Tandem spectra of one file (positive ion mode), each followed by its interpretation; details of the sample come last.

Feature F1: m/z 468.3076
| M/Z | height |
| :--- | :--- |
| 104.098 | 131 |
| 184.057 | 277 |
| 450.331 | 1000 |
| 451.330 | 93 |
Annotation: Composition C22H47NO7P+; not identified further. This scan alone may not settle the call. Some main peaks are unassigned, so the spectrum may be mixed. tR 6.4 min.

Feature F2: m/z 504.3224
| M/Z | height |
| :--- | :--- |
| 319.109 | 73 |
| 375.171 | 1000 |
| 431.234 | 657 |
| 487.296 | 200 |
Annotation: Tentative composition C29H47NO4P+. Confidence 0.59. tR 5.8 min.
Assigned peaks: 319.109 C17H20O4P+; 375.171 C21H28O4P+; 431.234 C25H36O4P+; 487.296 C29H44O4P+
Chance of each structure for C29H43O4P [M+NH4]+: CC(C)(C)c1cc2c(c(C(C)(C)C)c1)OP(=O)(O)Oc1c(cc(C(C)(C)C)cc1C(C)(C)C)C2, p=0.47; something else, p=0.53

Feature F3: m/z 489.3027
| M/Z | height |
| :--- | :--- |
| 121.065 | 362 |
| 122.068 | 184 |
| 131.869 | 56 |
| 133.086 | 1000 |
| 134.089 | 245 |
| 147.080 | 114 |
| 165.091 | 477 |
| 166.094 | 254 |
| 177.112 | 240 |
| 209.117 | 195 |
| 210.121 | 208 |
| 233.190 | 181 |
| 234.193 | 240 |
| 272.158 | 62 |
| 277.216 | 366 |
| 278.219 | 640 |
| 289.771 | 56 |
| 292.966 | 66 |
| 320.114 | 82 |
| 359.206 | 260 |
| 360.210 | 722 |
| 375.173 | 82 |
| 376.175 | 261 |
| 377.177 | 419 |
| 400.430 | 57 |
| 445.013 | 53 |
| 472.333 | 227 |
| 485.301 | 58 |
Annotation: Tentative composition C29H44O4P+. The selected precursor is its M+2 isotope peak. tR 6.1 min.

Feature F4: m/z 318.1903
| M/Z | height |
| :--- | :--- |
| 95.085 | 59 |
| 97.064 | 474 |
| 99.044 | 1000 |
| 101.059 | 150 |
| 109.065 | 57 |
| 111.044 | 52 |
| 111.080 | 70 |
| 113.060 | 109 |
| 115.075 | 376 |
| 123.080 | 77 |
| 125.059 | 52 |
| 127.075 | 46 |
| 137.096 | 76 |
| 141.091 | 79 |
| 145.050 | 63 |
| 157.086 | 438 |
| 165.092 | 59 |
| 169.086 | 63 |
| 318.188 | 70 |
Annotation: Ion C15H28NO6+, likely [M+NH4]+ of C15H24O6; structure open. Confidence 0.87. tR 6.3 min.
Assigned peaks: 95.085 C7H11+; 97.064 C6H9O+; 99.044 C5H7O2+; 101.059 C5H9O2+; 109.065 C7H9O+; 111.044 C6H7O2+; 111.080 C7H11O+; 113.060 C6H9O2+; 115.075 C6H11O2+; 123.080 C8H11O+; 125.059 C7H9O2+; 127.075 C7H11O2+; 137.096 C9H13O+; 141.091 C8H13O2+; 145.050 C6H9O4+; 157.086 C8H13O3+; 165.092 C10H13O2+; 169.086 C9H13O3+; 318.188 precursor
Chance of each structure for C15H24O6 [M+NH4]+: CC=COC1C(C2COC(C)(C)O2)OC2OC(C)(C)OC21, p=0.11; something else, p=0.89

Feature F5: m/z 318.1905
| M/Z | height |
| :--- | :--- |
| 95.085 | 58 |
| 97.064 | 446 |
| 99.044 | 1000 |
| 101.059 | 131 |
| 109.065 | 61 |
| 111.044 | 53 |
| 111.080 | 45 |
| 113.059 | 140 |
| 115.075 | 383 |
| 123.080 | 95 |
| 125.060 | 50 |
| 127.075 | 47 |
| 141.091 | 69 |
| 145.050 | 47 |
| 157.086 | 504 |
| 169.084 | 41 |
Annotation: Ion C15H28NO6+, likely [M+NH4]+ of C15H24O6; structure open. Confidence 0.87. tR 6.5 min.
Assigned peaks: 95.085 C7H11+; 97.064 C6H9O+; 99.044 C5H7O2+; 101.059 C5H9O2+; 109.065 C7H9O+; 111.044 C6H7O2+; 111.080 C7H11O+; 113.059 C6H9O2+; 115.075 C6H11O2+; 123.080 C8H11O+; 125.060 C7H9O2+; 127.075 C7H11O2+; 141.091 C8H13O2+; 145.050 C6H9O4+; 157.086 C8H13O3+
Chance of each structure for C15H24O6 [M+NH4]+: CC=COC1C(C2COC(C)(C)O2)OC2OC(C)(C)OC21, p=0.11; something else, p=0.89

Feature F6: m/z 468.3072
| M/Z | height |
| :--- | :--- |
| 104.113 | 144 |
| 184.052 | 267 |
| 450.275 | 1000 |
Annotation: Tentative composition C22H47NO7P+. Confidence 0.57. tR 6.2 min.

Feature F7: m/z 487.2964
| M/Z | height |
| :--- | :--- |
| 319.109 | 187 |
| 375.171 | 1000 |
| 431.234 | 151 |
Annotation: Tentatively CC(C)(C)c1cc2c(c(C(C)(C)C)c1)OP(=O)(O)Oc1c(cc(C(C)(C)C)cc1C(C)(C)C)C2 (C29H43O4P, [M+H]+). Likely class: Organic phosphoric acids and derivatives. Confidence 0.54. tR 6.1 min.
Assigned peaks: 319.109 C17H20O4P+; 375.171 C21H28O4P+; 431.234 C25H36O4P+
Chance of each structure for C29H43O4P [M+H]+: CC(C)(C)c1cc2c(c(C(C)(C)C)c1)OP(=O)(O)Oc1c(cc(C(C)(C)C)cc1C(C)(C)C)C2, p=0.54; CC(C)(C)c1ccc2c(C(C)(C)C)c1Cc1c(C(C)(C)C)ccc(c1C(C)(C)C)OP(=O)(O)O2, p=0.04; COP1(=O)Oc2c(cc(C(C)(C)C)cc2C(C)(C)C)-c2cc(C(C)(C)C)cc(C(C)(C)C)c2O1, p=0.04; CC(C)(C)c1cc2c(c(C(C)(C)C)c1)Cc1c(cc(C(C)(C)C)cc1C(C)(C)C)OP(=O)(O)O2, p=0.04; something else, p=0.34

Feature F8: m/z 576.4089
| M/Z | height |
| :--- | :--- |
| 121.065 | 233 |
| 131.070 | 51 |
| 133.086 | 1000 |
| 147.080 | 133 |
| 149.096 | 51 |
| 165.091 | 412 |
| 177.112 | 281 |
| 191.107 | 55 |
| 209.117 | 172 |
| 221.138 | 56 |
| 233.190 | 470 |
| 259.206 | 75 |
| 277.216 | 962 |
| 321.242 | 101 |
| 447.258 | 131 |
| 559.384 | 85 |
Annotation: Tentatively Anapoe-X-114, CC(C)(C)CC(C)(C)c1ccc(OCCOCCOCCOCCOCCOCCOCCOCCO)cc1 (C30H54O9, [M+NH4]+). Confidence 0.61. tR 6.0 min.
Assigned peaks: 121.065 C8H9O+; 131.070 C6H11O3+; 133.086 C6H13O3+; 147.080 C10H11O+; 149.096 C10H13O+; 165.091 C10H13O2+; 177.112 C8H17O4+; 191.107 C12H15O2+; 209.117 C12H17O3+; 221.138 C10H21O5+; 233.190 C16H25O+; 259.206 C18H27O+; 277.216 C18H29O2+; 447.258 C22H39O9+; 559.384 C30H55O9+
Chance of each structure for C30H54O9 [M+NH4]+: Anapoe-X-114, CC(C)(C)CC(C)(C)c1ccc(OCCOCCOCCOCCOCCOCCOCCOCCO)cc1, p=0.61; something else, p=0.39

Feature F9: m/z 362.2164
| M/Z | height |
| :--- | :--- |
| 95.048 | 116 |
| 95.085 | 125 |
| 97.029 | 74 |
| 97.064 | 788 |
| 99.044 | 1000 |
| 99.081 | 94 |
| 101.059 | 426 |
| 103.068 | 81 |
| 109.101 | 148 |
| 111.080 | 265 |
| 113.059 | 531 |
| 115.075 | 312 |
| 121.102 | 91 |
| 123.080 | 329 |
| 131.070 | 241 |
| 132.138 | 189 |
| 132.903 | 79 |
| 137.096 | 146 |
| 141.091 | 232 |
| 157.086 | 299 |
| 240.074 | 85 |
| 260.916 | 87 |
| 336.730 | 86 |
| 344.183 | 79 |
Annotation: Ion C17H32NO7+, likely [M+NH4]+ of C17H28O7; structure open. Confidence 0.80. tR 5.9 min.
Assigned peaks: 95.048 C6H7O+; 95.085 C7H11+; 97.029 C5H5O2+; 97.064 C6H9O+; 99.044 C5H7O2+; 99.081 C6H11O+; 101.059 C5H9O2+; 109.101 C8H13+; 111.080 C7H11O+; 113.059 C6H9O2+; 115.075 C6H11O2+; 121.102 C9H13+; 123.080 C8H11O+; 131.070 C6H11O3+; 137.096 C9H13O+; 141.091 C8H13O2+; 157.086 C8H13O3+

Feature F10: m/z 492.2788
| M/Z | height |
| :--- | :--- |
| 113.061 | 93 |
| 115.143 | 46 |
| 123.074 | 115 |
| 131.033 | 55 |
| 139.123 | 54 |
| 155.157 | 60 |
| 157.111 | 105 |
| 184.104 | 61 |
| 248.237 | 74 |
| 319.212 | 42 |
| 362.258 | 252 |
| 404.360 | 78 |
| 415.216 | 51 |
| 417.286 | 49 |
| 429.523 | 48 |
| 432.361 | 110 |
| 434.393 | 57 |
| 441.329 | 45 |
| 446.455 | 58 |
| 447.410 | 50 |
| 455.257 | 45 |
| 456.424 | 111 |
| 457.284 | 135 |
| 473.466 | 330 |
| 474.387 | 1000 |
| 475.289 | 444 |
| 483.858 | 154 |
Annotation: Composition C23H42NO10+; not identified further. This scan alone may not settle the call. tR 6.5 min.

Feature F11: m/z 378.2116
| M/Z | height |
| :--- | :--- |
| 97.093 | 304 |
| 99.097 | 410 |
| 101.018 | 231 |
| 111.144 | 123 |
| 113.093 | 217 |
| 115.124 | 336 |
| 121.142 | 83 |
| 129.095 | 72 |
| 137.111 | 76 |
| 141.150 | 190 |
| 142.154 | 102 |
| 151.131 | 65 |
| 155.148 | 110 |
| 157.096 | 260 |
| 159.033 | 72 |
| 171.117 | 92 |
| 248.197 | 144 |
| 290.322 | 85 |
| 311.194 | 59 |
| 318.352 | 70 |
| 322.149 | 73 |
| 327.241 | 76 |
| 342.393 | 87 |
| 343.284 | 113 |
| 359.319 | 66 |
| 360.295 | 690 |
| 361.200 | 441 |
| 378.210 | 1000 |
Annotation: Neutral losses: C4H8 to 322.149. Low-mass fragments fit 171.117 C13H15+. No formula scored well. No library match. tR 6.2 min.

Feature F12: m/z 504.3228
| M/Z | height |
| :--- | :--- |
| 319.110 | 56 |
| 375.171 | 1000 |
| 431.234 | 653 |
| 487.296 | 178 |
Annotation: Tentative composition C29H47NO4P+. Confidence 0.59. tR 6.1 min.
Assigned peaks: 319.110 C17H20O4P+; 375.171 C21H28O4P+; 431.234 C25H36O4P+; 487.296 C29H44O4P+
Chance of each structure for C29H43O4P [M+NH4]+: CC(C)(C)c1cc2c(c(C(C)(C)C)c1)OP(=O)(O)Oc1c(cc(C(C)(C)C)cc1C(C)(C)C)C2, p=0.47; something else, p=0.53

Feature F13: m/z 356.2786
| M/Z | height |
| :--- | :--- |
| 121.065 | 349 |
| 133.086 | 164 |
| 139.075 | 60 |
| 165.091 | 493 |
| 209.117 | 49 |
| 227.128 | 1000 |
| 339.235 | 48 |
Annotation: Tentatively CC(C)(C)CC(C)(C)c1ccc(OCCOCCOCCO)cc1 (C20H34O4, [M+NH4]+). Likely class: Benzene and substituted derivatives. Confidence 0.64. tR 6.4 min.
Assigned peaks: 121.065 C8H9O+; 139.075 C8H11O2+; 165.091 C10H13O2+; 227.128 C12H19O4+
Chance of each structure for C20H34O4 [M+NH4]+: CC(C)(C)CC(C)(C)c1ccc(OCCOCCOCCO)cc1, p=0.64; CCCCCC(C)(C)c1ccc(OCCOCCOCCO)cc1, p=0.06; something else, p=0.30

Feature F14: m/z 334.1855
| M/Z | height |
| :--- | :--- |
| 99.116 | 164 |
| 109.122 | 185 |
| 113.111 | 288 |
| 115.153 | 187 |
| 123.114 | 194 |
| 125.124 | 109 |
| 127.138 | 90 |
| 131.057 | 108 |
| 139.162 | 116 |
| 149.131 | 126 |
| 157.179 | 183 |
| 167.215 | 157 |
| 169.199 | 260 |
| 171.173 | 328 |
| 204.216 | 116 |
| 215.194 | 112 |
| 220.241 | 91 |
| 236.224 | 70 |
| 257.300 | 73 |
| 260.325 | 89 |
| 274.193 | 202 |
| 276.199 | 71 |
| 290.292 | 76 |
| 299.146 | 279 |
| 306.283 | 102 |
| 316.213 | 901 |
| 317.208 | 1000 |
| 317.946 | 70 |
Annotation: Composition C15H28NO7+; not identified further. This scan alone may not settle the call. tR 6.4 min.

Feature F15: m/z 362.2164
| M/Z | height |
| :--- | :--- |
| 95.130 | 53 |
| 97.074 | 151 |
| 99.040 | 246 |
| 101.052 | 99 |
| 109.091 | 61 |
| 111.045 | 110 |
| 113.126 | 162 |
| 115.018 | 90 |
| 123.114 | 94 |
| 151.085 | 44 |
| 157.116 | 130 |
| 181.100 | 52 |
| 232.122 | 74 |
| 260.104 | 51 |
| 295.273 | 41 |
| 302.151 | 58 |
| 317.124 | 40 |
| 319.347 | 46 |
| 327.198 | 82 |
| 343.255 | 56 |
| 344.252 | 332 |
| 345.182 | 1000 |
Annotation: Composition C17H32NO7+; not identified further. This scan alone may not settle the call. tR 6.2 min.

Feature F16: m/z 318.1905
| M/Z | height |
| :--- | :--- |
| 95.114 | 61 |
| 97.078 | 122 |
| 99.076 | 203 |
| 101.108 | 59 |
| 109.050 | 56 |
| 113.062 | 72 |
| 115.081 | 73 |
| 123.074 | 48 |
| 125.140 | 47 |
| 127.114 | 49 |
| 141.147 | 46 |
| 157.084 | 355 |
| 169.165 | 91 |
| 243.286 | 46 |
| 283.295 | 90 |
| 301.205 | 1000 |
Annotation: Composition C15H28NO6+; not identified further. This scan alone may not settle the call. Some main peaks are unassigned, so the spectrum may be mixed. tR 6.5 min.

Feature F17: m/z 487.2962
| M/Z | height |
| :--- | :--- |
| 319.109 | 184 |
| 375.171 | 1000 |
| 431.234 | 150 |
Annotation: Tentatively CC(C)(C)c1cc2c(c(C(C)(C)C)c1)OP(=O)(O)Oc1c(cc(C(C)(C)C)cc1C(C)(C)C)C2 (C29H43O4P, [M+H]+). Likely class: Organic phosphoric acids and derivatives. Confidence 0.54. tR 6.0 min.
Assigned peaks: 319.109 C17H20O4P+; 375.171 C21H28O4P+; 431.234 C25H36O4P+
Chance of each structure for C29H43O4P [M+H]+: CC(C)(C)c1cc2c(c(C(C)(C)C)c1)OP(=O)(O)Oc1c(cc(C(C)(C)C)cc1C(C)(C)C)C2, p=0.54; CC(C)(C)c1ccc2c(C(C)(C)C)c1Cc1c(C(C)(C)C)ccc(c1C(C)(C)C)OP(=O)(O)O2, p=0.04; COP1(=O)Oc2c(cc(C(C)(C)C)cc2C(C)(C)C)-c2cc(C(C)(C)C)cc(C(C)(C)C)c2O1, p=0.04; CC(C)(C)c1cc2c(c(C(C)(C)C)c1)Cc1c(cc(C(C)(C)C)cc1C(C)(C)C)OP(=O)(O)O2, p=0.04; something else, p=0.34

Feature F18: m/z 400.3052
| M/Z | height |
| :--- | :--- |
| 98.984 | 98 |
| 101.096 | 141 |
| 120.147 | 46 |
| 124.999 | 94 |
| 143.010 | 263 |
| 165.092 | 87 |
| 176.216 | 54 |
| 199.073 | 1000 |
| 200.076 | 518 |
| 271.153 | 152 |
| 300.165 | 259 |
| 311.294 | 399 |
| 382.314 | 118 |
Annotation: Tentative composition C22H42NO5+. This scan alone may not settle the call. tR 6.3 min.

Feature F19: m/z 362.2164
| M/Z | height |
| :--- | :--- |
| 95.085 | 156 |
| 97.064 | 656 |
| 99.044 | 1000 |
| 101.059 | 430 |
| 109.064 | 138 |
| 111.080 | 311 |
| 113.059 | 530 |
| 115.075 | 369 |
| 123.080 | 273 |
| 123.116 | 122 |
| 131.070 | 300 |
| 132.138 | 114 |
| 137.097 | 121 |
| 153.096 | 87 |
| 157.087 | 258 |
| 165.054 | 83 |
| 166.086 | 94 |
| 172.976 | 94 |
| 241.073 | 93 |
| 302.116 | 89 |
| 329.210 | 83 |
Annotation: Ion C17H32NO7+, likely [M+NH4]+ of C17H28O7; structure open. Confidence 0.79. tR 6.2 min.
Assigned peaks: 95.085 C7H11+; 97.064 C6H9O+; 99.044 C5H7O2+; 101.059 C5H9O2+; 109.064 C7H9O+; 111.080 C7H11O+; 113.059 C6H9O2+; 115.075 C6H11O2+; 123.080 C8H11O+; 123.116 C9H15+; 131.070 C6H11O3+; 137.097 C9H13O+; 157.087 C8H13O3+; 165.054 C9H9O3+; 166.086 C9H12NO2+

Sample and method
Acquired on: LTQ Velos ETD
Sample: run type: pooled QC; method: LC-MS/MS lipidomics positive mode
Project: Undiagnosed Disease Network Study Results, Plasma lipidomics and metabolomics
